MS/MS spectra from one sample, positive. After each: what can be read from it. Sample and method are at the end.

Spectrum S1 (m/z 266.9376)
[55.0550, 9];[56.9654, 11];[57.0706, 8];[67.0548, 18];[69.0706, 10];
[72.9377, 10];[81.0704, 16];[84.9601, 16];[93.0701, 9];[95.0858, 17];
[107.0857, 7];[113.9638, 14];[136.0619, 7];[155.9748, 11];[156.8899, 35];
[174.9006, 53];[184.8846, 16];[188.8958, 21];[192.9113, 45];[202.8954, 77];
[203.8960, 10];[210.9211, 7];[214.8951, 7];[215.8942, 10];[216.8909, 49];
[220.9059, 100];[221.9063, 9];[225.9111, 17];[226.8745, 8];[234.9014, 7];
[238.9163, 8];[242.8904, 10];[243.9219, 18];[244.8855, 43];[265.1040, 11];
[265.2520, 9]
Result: Likely inorganic or metal-containing ion. (p = 0.80). Retention time: 6.1 min.

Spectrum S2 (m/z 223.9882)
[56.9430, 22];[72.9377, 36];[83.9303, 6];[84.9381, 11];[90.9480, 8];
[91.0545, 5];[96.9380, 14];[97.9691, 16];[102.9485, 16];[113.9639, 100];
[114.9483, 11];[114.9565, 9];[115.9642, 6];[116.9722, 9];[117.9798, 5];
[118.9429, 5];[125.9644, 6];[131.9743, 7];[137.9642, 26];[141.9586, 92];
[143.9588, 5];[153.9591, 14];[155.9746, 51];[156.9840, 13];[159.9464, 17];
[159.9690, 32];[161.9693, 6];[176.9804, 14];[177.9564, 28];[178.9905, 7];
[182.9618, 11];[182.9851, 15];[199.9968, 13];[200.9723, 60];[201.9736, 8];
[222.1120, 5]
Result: Likely inorganic or metal-containing ion. (p = 0.80). Retention time: 6.1 min.

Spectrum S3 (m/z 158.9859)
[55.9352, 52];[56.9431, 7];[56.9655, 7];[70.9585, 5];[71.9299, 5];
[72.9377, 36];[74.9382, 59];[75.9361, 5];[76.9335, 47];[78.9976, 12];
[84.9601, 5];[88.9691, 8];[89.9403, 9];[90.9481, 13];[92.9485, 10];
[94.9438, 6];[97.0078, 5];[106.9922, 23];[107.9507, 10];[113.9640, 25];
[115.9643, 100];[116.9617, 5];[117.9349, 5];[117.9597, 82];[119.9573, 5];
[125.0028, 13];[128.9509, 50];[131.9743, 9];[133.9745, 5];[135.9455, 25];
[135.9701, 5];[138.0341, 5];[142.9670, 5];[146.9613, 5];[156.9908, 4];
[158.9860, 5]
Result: Likely inorganic or metal-containing ion. (p = 0.80). Retention time: 6.2 min.

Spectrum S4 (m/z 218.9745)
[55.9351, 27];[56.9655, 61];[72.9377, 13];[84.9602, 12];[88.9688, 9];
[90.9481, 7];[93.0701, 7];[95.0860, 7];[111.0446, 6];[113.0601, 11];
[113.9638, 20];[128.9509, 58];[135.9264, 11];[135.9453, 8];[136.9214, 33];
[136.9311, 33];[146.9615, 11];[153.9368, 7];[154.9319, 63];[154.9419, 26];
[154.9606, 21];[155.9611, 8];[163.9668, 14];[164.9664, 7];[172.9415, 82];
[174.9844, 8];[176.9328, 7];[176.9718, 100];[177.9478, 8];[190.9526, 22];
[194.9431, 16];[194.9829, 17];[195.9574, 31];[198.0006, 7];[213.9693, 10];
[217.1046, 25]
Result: Likely inorganic or metal-containing ion. (p = 0.80). Retention time: 6.1 min.

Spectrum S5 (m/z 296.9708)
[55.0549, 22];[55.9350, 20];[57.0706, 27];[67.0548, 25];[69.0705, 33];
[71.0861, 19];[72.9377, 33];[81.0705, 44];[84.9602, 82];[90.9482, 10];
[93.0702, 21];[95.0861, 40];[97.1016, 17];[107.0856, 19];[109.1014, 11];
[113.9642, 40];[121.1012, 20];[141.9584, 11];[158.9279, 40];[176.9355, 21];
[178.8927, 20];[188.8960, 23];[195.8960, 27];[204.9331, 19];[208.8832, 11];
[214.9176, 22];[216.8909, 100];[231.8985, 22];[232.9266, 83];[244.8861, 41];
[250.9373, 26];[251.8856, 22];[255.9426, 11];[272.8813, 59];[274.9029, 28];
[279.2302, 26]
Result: Likely inorganic or metal-containing ion. (p = 0.80). Retention time: 6.1 min.

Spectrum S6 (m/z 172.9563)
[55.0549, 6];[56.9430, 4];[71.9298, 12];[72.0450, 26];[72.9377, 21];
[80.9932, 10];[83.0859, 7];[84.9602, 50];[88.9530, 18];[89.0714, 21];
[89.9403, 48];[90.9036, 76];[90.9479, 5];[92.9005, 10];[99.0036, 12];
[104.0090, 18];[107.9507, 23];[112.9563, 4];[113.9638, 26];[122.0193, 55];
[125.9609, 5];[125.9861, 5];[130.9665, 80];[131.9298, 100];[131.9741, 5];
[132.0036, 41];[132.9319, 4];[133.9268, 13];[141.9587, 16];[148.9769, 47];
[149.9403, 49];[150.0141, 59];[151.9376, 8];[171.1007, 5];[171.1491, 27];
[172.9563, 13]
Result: Likely inorganic or metal-containing ion. (p = 0.80). Retention time: 6.1 min.

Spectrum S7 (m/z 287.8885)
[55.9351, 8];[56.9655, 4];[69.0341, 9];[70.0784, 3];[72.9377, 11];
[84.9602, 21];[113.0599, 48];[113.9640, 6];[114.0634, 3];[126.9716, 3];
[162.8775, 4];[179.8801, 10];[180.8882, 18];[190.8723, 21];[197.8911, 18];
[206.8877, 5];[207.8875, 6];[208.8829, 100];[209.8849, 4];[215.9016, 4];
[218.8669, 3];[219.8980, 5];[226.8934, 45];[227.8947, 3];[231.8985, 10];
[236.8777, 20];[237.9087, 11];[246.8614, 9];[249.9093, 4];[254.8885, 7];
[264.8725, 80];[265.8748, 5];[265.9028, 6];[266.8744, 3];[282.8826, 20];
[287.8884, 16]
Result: Likely inorganic or metal-containing ion. (p = 0.80). Retention time: 6.1 min.

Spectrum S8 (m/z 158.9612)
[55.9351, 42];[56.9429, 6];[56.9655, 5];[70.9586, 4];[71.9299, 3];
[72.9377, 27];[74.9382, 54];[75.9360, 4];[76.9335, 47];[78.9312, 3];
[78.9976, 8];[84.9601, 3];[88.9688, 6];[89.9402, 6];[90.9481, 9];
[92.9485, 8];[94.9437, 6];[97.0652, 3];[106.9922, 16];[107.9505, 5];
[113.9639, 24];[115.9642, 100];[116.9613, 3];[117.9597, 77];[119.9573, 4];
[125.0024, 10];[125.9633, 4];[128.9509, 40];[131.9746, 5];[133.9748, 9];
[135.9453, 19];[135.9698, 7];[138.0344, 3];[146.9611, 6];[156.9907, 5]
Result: Likely inorganic or metal-containing ion. (p = 0.80). Retention time: 6.1 min.

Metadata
Organism: Mus musculus
MS platform: Q Exactive
Preparation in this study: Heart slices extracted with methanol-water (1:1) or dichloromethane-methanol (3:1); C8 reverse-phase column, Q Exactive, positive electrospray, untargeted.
Run details: method: C8 column, positive mode, Q Exactive; extract: methanol-water (1:1); material: heart slices; latitude and longitude as deposited: 35.19 N, 97.44 W
Title: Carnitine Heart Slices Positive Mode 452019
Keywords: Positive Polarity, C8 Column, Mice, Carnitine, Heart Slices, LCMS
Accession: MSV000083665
